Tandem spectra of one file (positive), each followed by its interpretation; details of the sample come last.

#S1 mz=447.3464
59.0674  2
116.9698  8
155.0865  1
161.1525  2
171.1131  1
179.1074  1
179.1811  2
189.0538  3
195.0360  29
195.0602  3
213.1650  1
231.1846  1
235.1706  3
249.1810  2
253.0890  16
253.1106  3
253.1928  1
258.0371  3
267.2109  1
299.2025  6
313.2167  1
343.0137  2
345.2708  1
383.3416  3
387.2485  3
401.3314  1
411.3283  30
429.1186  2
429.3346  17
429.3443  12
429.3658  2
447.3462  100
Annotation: Tentative composition C28H47O4+. tR 1.7 min.

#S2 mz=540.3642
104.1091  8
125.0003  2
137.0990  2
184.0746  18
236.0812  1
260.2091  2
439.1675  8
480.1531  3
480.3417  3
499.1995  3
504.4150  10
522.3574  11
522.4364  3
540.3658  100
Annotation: Ion formula C26H55NO8P+; adduct and structure open. This scan alone may not settle the call. tR 1.8 min.

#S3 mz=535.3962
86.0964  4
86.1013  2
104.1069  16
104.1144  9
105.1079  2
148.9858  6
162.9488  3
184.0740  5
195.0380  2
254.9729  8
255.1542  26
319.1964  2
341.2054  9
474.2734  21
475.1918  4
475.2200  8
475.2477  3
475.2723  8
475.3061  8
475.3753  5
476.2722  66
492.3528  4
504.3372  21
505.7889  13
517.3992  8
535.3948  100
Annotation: Low-mass fragments fit 104.1069 C5H14NO+, 86.0964 C5H12N+. Formula: undetermined. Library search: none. tR 1.9 min.

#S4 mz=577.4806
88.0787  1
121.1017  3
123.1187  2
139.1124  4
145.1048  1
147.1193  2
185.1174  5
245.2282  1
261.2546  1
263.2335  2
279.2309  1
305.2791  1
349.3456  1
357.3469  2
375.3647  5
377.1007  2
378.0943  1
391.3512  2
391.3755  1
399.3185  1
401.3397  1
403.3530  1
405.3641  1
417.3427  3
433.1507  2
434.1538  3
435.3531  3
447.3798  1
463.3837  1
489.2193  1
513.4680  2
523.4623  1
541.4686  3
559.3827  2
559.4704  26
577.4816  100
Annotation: Tentative composition C36H65O5+. tR 2.2 min.
Assigned peaks: 577.4816 C36H65O5+ (precursor) | 559.4704 C36H63O4+ (loss of H2O) | 513.4680 C35H61O2+ (loss of CH2O2 + H2O) | 375.3647 C26H47O+ | 279.2309 C18H31O2+ | 185.1174 C10H17O3+ | 139.1124 C9H15O+ | 121.1017 C9H13+

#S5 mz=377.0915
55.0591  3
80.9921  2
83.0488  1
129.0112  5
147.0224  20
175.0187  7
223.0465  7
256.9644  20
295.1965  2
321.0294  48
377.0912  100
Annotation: Likely iron adduct ion: FeC17H23NO5+. This scan alone may not settle the call. tR 2.2 min.

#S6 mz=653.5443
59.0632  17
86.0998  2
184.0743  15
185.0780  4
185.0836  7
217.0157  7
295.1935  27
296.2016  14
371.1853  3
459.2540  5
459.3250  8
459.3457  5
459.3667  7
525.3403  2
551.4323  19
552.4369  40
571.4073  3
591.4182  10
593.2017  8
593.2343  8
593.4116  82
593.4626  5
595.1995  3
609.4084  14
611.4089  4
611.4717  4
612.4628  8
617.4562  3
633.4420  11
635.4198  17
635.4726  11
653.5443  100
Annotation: Tentative composition C38H73N2O6+. This ion alone may not settle the call. tR 2.2 min.

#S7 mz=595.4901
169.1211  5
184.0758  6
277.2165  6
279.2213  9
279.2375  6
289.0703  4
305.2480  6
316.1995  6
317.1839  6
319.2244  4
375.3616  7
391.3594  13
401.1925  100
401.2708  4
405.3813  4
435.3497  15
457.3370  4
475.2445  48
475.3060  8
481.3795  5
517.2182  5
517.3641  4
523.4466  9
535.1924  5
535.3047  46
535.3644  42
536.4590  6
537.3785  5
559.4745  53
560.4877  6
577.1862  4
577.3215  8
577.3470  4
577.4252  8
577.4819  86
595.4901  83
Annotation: Tentative composition C36H67O6+. This scan alone may not settle the call. tR 2.2 min.

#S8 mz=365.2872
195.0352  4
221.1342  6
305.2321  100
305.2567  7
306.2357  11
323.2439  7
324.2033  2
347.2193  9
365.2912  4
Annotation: Tentative formulas, best first: C19H41O6+, score 0.14. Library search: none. tR 2.5 min.

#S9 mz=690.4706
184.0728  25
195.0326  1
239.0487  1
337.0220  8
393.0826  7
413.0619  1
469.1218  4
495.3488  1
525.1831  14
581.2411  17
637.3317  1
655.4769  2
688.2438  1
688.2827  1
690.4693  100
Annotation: Tentative composition C36H69NO9P+. tR 2.6 min.

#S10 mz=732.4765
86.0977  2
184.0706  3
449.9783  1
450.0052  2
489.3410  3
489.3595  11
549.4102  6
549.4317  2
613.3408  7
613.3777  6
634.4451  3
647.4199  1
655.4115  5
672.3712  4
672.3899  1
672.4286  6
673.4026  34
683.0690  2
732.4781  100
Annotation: Tentative composition C38H71NO10P+. This scan alone may not settle the call. tR 2.6 min.

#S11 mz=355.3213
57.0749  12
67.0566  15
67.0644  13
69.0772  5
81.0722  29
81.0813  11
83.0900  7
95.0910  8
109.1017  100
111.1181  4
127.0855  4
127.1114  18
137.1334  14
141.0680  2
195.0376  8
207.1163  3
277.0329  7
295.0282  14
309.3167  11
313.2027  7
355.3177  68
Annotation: Precursor loses CH2O2 to 309.3167. Low-mass fragments fit 137.1334 C10H17+, 109.1017 C8H13+. Tentative formulas, best first: C22H43O3+, score 0.44. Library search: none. tR 2.7 min.

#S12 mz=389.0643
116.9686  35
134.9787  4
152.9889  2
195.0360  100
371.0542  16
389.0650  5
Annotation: The ion at 195.0360 would be the monomer if this is a proton-bound dimer. Precursor loses H2O to 371.0542. Formula: undetermined. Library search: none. tR 2.8 min.

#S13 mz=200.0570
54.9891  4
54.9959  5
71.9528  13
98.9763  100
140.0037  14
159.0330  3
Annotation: Likely calcium adduct ion: CaC5H15NO3Na+. tR 2.8 min.

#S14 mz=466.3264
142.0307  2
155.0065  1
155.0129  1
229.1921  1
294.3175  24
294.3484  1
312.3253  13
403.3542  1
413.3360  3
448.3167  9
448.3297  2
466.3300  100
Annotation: Ion formula C23H49NO6P+; adduct and structure open. Class: Glycerophospholipids. This scan alone may not settle the call. tR 2.9 min.
Assigned peaks: 466.3300 C23H49NO6P+ (precursor) | 312.3253 C20H42NO+ | 294.3175 C20H40N+

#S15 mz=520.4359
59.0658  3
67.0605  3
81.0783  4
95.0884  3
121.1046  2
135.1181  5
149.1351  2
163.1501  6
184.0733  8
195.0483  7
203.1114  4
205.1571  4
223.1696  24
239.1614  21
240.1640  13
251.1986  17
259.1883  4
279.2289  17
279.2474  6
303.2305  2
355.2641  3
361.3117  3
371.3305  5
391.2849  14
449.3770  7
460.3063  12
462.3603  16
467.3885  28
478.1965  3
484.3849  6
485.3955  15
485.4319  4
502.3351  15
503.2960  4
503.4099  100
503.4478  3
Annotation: Precursor loses NH3 to 503.4099. Tentative formulas, best first: C32H58NO4+, score 0.79. The first would be C32H54O4 as [M+NH4]+. If C32H58NO4+: fragments: 503.4099 C32H55O4+, 467.3885 C32H51O2+, 462.3603 C28H48NO4+, 449.3770 C32H49O+, 391.2849 C24H39O4+, 371.3305 C26H43O+, 223.1696 C14H23O2+. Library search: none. tR 2.9 min.

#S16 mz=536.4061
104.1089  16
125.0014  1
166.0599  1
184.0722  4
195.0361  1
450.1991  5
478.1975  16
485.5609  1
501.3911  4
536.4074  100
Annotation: Ion formula C28H59NO6P+; adduct and structure open. tR 3.0 min.

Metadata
Sample origin: Homo sapiens
Material: plasma
Method: QTOF positive mode
Data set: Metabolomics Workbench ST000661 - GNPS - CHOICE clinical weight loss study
